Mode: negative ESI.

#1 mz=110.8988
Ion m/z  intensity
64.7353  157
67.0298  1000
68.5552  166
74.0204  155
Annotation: Reads as inorganic or metal-containing ion. A better scan would help confirm this. The spectrum may be mixed. Eluted at 180 s. Collision energy 35.

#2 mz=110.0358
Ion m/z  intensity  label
62.3215  91
63.5173  99
65.0043  93
65.7062  86
67.0298  1000  C3H3N2- (loss of HNCO)
78.1853  95
110.0353  394  precursor
Annotation: Ion C4H4N3O-, likely [M-H]- of C4H5N3O; structure open. A better scan would help confirm this. Eluted at 180 s. Collision energy 35.
Candidates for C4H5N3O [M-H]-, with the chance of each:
Cytosine, N=c1ccnc(O)[nH]1 (0.13)
Isocytosine, Nc1nc(=O)cc[nH]1 (0.06)
something else (0.81)

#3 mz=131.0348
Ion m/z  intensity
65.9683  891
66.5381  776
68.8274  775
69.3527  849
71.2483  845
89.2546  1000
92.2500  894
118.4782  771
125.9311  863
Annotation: The ion is C5H7O4-. Another ion of the same compound would help confirm this. Some main peaks are unassigned, so the spectrum may be mixed. Eluted at 180 s. Collision energy 35.

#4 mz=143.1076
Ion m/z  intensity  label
59.0135  1000  C2H3O2- (loss of C6H12)
143.1073  805  precursor
Annotation: Ion C8H15O2-, likely [M-H]- of C8H16O2; structure open. A better scan would help confirm this. Eluted at 181 s. Collision energy 35.
Candidates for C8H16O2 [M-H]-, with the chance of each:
Hexyl acetate, CCCCCCOC(C)=O (0.22)
something else (0.78)

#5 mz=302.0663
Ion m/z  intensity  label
135.0309  1000  C5H3N4O- (loss of C5H10ClNO3)
267.0732  772
Annotation: Tentative composition C10H13ClN5O4-. Eluted at 181 s. Collision energy 35.
Candidates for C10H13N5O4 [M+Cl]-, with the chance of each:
NC1C(O)C(CO)OC1n1cnc2c(=O)[nH]cnc21 (0.15)
NC1C(CO)OC(n2cnc3c(=O)[nH]cnc32)C1O (0.07)
NC1C(O)C(CO)OC1n1cnc2cnc(=O)[nH]c21 (0.03)
something else (0.75)

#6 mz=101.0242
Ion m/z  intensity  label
50.0789  64
52.0180  67
55.9151  67
57.0342  151  C3H5O- (loss of CO2)
59.0135  1000  C2H3O2- (loss of C2H2O)
62.9393  71
79.9314  67
Annotation: Tentative composition C4H5O3-. Eluted at 182 s. Collision energy 35.

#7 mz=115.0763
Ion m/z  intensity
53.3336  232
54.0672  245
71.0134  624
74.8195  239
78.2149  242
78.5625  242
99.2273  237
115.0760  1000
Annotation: The ion is C6H11O2-. A better scan would help confirm this. Eluted at 182 s. Collision energy 35.

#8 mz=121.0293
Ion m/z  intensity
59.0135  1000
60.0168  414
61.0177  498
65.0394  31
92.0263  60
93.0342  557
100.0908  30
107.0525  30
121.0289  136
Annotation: Ion C7H5O2-, likely [M-H]- of C7H6O2; structure open. Eluted at 182 s. Collision energy 35.

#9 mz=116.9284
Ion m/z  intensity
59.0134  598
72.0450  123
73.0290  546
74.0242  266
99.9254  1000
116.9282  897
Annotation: No confident match or formula. Eluted at 182 s. Collision energy 35.

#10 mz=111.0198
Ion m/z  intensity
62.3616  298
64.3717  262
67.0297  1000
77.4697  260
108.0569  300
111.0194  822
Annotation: The ion is C4H3N2O2-. A better scan would help confirm this. The spectrum may be mixed. Eluted at 183 s. Collision energy 35.

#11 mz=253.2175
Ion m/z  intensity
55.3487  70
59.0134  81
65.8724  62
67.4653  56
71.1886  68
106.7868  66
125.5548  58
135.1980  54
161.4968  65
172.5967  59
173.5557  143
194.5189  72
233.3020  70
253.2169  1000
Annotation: Tentative composition C16H29O2-. A better scan would help confirm this. Eluted at 183 s. Collision energy 35.

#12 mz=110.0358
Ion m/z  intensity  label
60.0159  112
60.0300  110
67.0298  1000  C3H3N2- (loss of HNCO)
94.9012  117
110.0355  333  precursor
Annotation: Ion C4H4N3O-, likely [M-H]- of C4H5N3O; structure open. A better scan would help confirm this. Eluted at 184 s. Collision energy 35.
Candidates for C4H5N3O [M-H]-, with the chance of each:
Cytosine, N=c1ccnc(O)[nH]1 (0.13)
Isocytosine, Nc1nc(=O)cc[nH]1 (0.06)
something else (0.81)

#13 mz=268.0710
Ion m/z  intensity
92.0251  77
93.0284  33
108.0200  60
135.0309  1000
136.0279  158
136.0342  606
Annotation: Not annotated. The spectrum may be mixed. Eluted at 185 s. Collision energy 35.

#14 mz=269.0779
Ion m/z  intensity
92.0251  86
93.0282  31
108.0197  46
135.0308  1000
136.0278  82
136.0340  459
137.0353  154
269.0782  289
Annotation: No confident match or formula. Eluted at 187 s. Collision energy 35.

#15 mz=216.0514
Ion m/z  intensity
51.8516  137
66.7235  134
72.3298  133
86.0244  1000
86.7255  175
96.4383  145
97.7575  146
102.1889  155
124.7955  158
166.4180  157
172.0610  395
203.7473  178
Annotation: The ion is C8H10NO6-. Some main peaks are unassigned, so the spectrum may be mixed. Eluted at 187 s. Collision energy 35.

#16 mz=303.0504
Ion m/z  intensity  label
135.0308  1000  C5H3N4O- (*n1cnc2c(=O)nc[nH]c21)
267.0732  739  C10H11N4O5- (loss of HCl)
Annotation: Likely Inosine, O=c1nc[nH]c2c1ncn2C1OC(CO)C(O)C1O (C10H12N4O5, [M+Cl]-). Eluted at 188 s. Collision energy 35.
Candidates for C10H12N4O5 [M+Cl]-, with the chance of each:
Inosine, O=c1nc[nH]c2c1ncn2C1OC(CO)C(O)C1O (0.78)
something else (0.22)

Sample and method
Sample origin: Vibrio cholerae
Mass spectrometer: Thermo Fusion Orbitrap
Material: bacterial cells
Method: hilic neg
Strain: N16961 background
This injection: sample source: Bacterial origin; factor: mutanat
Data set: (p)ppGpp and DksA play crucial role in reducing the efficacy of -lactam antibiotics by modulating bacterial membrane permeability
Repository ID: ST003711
